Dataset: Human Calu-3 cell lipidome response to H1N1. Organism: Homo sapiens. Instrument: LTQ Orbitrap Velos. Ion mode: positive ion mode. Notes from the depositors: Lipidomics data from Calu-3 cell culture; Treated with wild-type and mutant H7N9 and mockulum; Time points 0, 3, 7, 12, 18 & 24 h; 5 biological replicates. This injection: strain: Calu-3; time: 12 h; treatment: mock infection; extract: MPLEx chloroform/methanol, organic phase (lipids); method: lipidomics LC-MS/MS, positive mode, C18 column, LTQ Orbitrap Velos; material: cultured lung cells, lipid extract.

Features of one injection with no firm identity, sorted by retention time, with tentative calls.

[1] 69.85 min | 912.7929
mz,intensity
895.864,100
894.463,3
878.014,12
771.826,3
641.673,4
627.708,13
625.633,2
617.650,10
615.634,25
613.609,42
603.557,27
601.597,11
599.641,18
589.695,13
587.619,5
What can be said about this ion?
The ion is C58H104NO6+. What was isolated is the M+2 isotope of that ion.

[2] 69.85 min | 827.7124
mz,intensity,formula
627.723,4,
599.592,79,
577.615,11,
573.597,24,
571.544,100,
551.552,3,
549.527,12,
545.528,65,
543.516,4,
523.583,10,C36H75O+
517.563,2,
Which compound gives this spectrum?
Ion formula probably C51H96NaO6+.

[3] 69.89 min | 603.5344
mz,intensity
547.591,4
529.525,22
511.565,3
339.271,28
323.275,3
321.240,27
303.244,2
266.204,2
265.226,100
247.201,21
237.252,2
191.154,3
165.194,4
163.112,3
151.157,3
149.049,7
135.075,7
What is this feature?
Ion formula probably C39H71O4+.

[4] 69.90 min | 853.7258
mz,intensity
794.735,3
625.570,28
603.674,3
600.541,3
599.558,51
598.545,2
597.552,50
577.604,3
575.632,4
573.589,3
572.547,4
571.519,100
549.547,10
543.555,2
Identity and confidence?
The ion is C53H98NaO6+. This scan alone may not settle the call.

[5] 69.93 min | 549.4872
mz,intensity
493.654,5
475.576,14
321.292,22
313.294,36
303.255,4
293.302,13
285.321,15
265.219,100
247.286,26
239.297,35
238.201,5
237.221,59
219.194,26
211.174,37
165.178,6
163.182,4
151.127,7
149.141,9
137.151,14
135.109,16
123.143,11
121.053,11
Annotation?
The ion is C35H65O4+. This scan alone may not settle the call.

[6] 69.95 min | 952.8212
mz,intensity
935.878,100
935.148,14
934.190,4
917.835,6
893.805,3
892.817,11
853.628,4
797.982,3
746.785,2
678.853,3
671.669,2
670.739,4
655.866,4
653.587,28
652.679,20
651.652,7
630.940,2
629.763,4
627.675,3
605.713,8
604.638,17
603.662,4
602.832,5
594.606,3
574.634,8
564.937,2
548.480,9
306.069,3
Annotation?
Ion formula probably C61H108NO6+. What was isolated is the M+2 isotope of that ion.

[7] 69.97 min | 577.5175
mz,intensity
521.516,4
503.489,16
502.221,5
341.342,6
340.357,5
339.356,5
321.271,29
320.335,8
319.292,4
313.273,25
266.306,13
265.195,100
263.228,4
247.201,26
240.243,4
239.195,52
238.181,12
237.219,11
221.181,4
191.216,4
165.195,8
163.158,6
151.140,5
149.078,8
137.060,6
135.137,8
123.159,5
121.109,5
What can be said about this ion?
The ion is C37H69O4+. This scan alone may not settle the call.

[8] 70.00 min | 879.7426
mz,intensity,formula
820.809,3,
651.625,2,
626.576,6,
625.584,33,
624.656,5,
623.548,37,
603.619,4,
601.634,3,
600.548,5,
599.544,34,
598.568,13,
597.545,100,C37H73O5+
577.590,3,
575.646,8,C41H83+
569.618,2,
Which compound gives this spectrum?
Ion C55H100NaO6+, likely [M+Na]+ of C55H100O6; structure open. Likely class: Glycerolipids. This scan alone may not settle the call. Estimated probability 0.91.

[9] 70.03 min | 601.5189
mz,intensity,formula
601.519,100,C39H69O4+ (precursor)
545.493,3,C36H65O3+ (C3H4O lost)
527.482,2,C36H63O2+ (C3H6O2 lost)
339.289,2,C21H39O3+
319.263,2,C21H35O2+
265.253,10,C18H33O+
263.237,10,C18H31O+
247.242,4,C18H31+
245.226,4,C18H29+
177.164,1,C13H21+
175.148,2,C13H19+
165.164,2,C12H21+
163.148,3,C12H19+
161.132,2,C12H17+
151.148,2,C11H19+
149.133,5,C11H17+
147.117,2,C11H15+
137.133,4,C10H17+
135.117,7,C10H15+
133.101,2,C10H13+
123.117,7,C9H15+
121.101,8,C9H13+
111.117,3,C8H15+
109.101,11,C8H13+
107.086,3,C8H11+
97.101,5,C7H13+
95.086,15,C7H11+
93.070,3,C7H9+
Identity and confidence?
Ion C39H69O4+, likely [M+H-H2O]+ of C39H70O5; structure open. Estimated probability 0.90.

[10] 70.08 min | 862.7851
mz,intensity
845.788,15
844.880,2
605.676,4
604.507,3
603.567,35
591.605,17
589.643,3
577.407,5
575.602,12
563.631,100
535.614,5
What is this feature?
The ion is C54H104NO6+. This scan alone may not settle the call.

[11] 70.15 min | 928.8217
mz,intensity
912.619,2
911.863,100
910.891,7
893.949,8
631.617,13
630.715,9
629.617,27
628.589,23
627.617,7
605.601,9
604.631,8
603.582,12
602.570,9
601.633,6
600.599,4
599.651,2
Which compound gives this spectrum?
Ion formula probably C59H108NO6+. What was isolated is the M+2 isotope of that ion.

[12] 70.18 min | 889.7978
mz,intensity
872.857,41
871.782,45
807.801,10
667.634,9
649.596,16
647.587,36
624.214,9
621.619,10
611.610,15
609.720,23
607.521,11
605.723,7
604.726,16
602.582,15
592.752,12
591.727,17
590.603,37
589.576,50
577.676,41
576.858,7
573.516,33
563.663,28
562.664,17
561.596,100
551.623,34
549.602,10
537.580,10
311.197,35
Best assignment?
Ion formula probably C55H105N2O6+. Another ion of the same compound would help confirm this.

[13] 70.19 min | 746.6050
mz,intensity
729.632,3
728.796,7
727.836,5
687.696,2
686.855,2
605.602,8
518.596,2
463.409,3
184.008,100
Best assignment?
Ion formula probably C42H85NO7P+. This scan alone may not settle the call.

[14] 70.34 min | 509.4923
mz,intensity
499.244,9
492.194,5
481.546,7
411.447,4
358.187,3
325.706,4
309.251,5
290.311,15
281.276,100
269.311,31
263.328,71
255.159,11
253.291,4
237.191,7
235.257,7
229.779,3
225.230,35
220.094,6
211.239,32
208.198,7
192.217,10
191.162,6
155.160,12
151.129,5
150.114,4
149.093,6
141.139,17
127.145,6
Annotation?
Ion formula probably C33H65O3+. This scan alone may not settle the call. Much of the strong signal is not assigned to this ion.

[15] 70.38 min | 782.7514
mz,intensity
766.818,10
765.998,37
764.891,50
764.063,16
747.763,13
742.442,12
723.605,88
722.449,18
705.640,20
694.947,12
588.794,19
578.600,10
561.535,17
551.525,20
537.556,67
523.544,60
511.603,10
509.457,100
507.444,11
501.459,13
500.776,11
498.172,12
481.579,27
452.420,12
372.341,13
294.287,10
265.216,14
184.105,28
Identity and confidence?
Ion formula probably C49H98NO5+. What was isolated is the M+2 isotope of that ion.

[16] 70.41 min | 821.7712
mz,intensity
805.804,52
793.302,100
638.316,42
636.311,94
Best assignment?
Ion formula probably C51H101N2O5+. Another ion of the same compound would help confirm this.

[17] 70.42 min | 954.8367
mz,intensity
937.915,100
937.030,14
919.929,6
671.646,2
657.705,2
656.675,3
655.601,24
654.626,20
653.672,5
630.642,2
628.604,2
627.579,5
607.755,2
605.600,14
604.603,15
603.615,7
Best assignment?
Ion formula probably C61H110NO6+. What was isolated is the M+2 isotope of that ion.

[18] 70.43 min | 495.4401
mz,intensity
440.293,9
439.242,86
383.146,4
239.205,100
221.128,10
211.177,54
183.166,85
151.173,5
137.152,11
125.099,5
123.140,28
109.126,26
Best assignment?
The ion is C31H59O4+. This scan alone may not settle the call.

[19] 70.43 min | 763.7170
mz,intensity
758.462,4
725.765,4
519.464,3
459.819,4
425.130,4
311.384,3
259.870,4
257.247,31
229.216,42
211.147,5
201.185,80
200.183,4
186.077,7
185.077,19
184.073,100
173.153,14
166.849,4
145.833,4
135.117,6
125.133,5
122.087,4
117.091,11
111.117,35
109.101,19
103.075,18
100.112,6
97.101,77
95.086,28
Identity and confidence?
Fragments with one fitting formula: 135.117 C10H15+, 125.133 C9H17+, 117.091 C6H13O2+, 111.117 C8H15+, 109.101 C8H13+, 103.075 C5H11O2+, 100.112 C6H14N+, 97.101 C7H13+, 95.086 C7H11+. No formula scored well. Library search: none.
